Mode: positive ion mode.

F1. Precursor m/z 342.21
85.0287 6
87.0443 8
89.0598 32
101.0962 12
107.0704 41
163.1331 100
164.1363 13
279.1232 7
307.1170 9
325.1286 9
By mass alone: 163.1331 C8H19O3+, 107.0704 C4H11O3+, 89.0598 C4H9O2+, 87.0443 C4H7O2+, 85.0287 C4H5O2+. Possible markers: 89.0598 (polyethylene glycol unit). No formula scored well. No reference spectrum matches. Retention time: 4.0 min.

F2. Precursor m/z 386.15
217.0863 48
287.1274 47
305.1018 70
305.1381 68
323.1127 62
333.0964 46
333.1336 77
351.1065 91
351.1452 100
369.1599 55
Reads as calcium adduct ion (CaC16H28NO7+). Retention time: 4.0 min.

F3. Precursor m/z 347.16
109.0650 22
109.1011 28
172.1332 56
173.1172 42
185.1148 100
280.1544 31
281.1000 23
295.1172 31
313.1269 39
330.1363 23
By mass alone: 109.1011 C8H13+. No formula scored well. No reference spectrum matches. Retention time: 4.4 min.

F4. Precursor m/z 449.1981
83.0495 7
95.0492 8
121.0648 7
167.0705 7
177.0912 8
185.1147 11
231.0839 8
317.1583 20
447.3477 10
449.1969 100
No formula scored well. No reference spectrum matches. Retention time: 4.4 min.

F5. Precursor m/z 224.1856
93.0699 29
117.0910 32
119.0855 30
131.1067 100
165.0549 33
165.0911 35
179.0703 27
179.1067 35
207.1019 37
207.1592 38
No formula scored well. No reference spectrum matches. Retention time: 4.5 min.

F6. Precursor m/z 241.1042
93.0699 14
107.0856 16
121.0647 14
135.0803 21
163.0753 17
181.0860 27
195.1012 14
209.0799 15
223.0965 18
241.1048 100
No formula scored well. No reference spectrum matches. Retention time: 4.5 min.

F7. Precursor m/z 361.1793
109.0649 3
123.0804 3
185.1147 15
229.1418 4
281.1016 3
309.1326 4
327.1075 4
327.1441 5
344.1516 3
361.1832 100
No formula scored well. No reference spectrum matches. Retention time: 4.5 min.

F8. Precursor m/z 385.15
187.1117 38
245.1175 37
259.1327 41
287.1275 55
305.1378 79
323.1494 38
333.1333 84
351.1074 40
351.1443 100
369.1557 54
Reads as metal adduct ion. Retention time: 4.6 min.

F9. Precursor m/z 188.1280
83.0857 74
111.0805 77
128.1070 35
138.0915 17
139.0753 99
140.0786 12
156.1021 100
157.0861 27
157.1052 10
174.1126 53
By mass alone: 83.0857 C6H11+. No formula scored well. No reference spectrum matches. Retention time: 4.6 min.

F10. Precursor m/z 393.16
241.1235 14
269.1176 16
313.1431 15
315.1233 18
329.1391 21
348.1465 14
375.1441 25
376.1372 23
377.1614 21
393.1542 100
Reads as metal adduct ion. Retention time: 4.8 min.

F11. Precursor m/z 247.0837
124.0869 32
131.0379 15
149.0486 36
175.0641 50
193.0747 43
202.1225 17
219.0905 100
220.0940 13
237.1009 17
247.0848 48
Reads as calcium adduct ion (CaC9H19O5+). Retention time: 4.8 min.

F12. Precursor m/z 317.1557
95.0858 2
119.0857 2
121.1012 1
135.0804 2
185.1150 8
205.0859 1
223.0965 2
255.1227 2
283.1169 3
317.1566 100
By mass alone: 121.1012 C9H13+, 119.0857 C9H11+, 95.0858 C7H11+. No formula scored well. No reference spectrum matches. Retention time: 4.8 min.

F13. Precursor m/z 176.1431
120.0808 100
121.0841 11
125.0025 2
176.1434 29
By mass alone: 120.0808 C8H10N+. Possible markers: 120.0808 (phenylalanine immonium). No formula scored well. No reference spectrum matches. Retention time: 5.0 min.

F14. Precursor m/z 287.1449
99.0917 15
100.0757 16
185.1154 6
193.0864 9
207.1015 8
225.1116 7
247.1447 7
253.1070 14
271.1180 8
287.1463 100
No formula scored well. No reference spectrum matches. Retention time: 5.0 min.

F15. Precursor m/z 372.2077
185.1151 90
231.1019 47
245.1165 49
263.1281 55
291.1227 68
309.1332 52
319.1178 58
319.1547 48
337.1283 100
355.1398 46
No formula scored well. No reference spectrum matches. Retention time: 5.0 min.

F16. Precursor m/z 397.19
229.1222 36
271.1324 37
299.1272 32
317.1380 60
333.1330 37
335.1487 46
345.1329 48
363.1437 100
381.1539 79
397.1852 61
No formula scored well. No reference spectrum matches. Retention time: 5.1 min.

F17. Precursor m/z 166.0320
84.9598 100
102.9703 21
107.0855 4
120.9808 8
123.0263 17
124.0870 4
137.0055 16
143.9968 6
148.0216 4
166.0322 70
Reads as inorganic or metal-containing ion. Retention time: 5.2 min.

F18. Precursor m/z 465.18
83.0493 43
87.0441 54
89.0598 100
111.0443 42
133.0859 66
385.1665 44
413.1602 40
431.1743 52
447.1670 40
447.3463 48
By mass alone: 89.0598 C4H9O2+, 87.0441 C4H7O2+. Possible markers: 89.0598 (polyethylene glycol unit). No formula scored well. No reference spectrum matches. Retention time: 5.2 min.

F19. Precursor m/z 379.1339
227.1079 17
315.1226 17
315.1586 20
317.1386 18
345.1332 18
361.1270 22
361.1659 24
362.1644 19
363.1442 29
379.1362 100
Reads as calcium adduct ion (CaC14H29NO6S+). Retention time: 5.3 min.

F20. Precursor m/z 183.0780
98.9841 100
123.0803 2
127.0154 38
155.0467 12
No formula scored well. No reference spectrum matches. Retention time: 5.4 min.

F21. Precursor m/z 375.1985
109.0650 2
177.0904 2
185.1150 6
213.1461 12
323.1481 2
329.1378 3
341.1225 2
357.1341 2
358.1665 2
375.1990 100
No formula scored well. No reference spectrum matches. Retention time: 5.4 min.

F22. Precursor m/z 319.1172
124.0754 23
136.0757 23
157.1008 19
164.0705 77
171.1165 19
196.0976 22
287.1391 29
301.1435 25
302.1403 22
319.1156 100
No formula scored well. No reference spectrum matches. Retention time: 5.4 min.

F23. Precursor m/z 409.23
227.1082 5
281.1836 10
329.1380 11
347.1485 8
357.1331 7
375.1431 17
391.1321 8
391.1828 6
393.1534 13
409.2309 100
No formula scored well. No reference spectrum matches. Retention time: 5.4 min.

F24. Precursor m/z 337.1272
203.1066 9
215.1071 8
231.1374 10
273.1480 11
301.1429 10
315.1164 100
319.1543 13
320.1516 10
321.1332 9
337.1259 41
No formula scored well. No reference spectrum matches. Retention time: 5.5 min.

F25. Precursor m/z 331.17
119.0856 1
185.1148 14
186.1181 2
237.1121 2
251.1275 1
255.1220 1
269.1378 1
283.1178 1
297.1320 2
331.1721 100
By mass alone: 119.0856 C9H11+. No formula scored well. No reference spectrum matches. Retention time: 5.5 min.

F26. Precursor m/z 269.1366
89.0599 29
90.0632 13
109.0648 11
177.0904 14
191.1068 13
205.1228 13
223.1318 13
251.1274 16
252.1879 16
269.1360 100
By mass alone: 89.0599 C4H9O2+. Possible markers: 89.0599 (polyethylene glycol unit). No formula scored well. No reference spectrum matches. Retention time: 5.6 min.

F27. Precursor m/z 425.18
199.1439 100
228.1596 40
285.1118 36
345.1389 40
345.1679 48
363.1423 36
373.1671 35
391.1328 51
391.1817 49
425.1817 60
No formula scored well. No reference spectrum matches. Retention time: 5.7 min.

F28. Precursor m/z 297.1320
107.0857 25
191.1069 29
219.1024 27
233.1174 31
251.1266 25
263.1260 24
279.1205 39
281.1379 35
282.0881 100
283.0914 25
By mass alone: 107.0857 C8H11+. No formula scored well. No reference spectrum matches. Retention time: 5.7 min.

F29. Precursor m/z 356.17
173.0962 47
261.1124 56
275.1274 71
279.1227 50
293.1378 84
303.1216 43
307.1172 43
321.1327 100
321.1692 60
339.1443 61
No formula scored well. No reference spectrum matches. Retention time: 5.8 min.

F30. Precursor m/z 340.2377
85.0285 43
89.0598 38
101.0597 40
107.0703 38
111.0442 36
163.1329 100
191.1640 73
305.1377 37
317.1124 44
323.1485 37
By mass alone: 163.1329 C8H19O3+, 107.0703 C4H11O3+, 89.0598 C4H9O2+, 85.0285 C4H5O2+. Possible markers: 89.0598 (polyethylene glycol unit). No formula scored well. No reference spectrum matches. Retention time: 5.9 min.

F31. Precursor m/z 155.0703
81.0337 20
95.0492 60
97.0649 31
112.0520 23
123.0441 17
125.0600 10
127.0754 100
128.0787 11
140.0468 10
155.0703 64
No formula scored well. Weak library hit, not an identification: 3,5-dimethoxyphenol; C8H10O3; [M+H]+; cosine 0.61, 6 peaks. Retention time: 5.9 min.

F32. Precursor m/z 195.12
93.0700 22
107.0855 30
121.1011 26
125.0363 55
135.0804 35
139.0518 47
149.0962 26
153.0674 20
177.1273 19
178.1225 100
Tentative composition C11H16NO2+. The selected precursor is its M+1 isotope peak. Retention time: 6.1 min.

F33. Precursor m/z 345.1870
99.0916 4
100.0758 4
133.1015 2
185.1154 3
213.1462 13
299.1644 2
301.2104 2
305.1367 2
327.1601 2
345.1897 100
By mass alone: 133.1015 C10H13+, 99.0916 C5H11N2+. No formula scored well. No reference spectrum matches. Retention time: 6.2 min.

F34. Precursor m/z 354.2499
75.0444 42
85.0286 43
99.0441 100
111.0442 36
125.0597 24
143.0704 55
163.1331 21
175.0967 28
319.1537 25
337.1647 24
By mass alone: 163.1331 C8H19O3+, 85.0286 C4H5O2+, 75.0444 C3H7O2+. No formula scored well. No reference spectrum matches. Retention time: 6.2 min.

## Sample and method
Source given for the study: environmental samples
Acquired on: Q Exactive
Study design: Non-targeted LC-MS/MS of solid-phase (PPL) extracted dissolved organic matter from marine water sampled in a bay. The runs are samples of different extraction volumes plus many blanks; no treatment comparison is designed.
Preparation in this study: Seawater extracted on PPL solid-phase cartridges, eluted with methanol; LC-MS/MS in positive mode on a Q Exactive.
Method: positive mode
Extract: PPL solid-phase extraction
Material: seawater dissolved organic matter
Project: Marine DOM Hawaii K-Bay Survey
Keywords: DOM, K-Bay, Hawaii, Environmental Metabolomics
